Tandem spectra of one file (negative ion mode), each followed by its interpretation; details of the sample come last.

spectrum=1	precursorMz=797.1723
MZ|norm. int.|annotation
109.0296|50|C6H5O2-
123.0449|15|C7H7O2-
125.0245|38|C6H5O3-
151.0400|14|C8H7O3-
169.0144|31|C7H5O5-
177.0184|19|C9H5O4-
189.0193|22|
229.0137|51|
242.0220|40|
269.0094|17|
341.0669|60|C18H13O7-
375.0507|26|C21H11O7-
393.0618|100|C21H13O8-
503.0983|48|C27H19O10-
517.1133|21|C28H21O10-
613.1367|24|C33H25O12- (C8H8O5 lost)
645.1125|18|
797.1742|72|C41H33O17- (precursor)
Interpretation: Tentative composition C41H33O17-. Estimated probability 0.59. Energy setting: 27.5.

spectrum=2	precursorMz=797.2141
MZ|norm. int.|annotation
59.0137|5|C2H3O2-
124.0164|8|
125.0245|23|C6H5O3-
168.0063|13|C7H4O5-•
169.0142|36|C7H5O5-
191.0561|48|C7H11O6-
211.0247|62|C9H7O6-
271.0458|100|C11H11O8-
331.0668|32|C13H15O10-
353.0876|8|C16H17O9-
443.1193|67|C19H23O12-
444.1220|4|
Interpretation: Tentative composition C35H41O21-. Estimated probability 0.89. Energy setting: 27.5.

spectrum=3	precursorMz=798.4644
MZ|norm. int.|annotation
59.0138|4|C2H3O2-
61.9882|4|
183.1391|5|C11H19O2-
195.1392|4|C12H19O2-
211.1340|100|C12H19O3-
235.0822|5|C9H15O7-
253.0925|16|C9H17O8-
275.2009|5|C18H27O2-
293.2122|66|C18H29O3-
294.2164|4|
447.2227|14|C21H35O10-
Interpretation: Tentative composition C41H68NO14-. Estimated probability 0.57. Energy setting: 27.5.

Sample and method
Species named by the depositors: Bergenia purpurascens
Instrument: Q Exactive
Title: Reference metabolome of Bergenia purpurascens, several tissues, redundant spectra removed
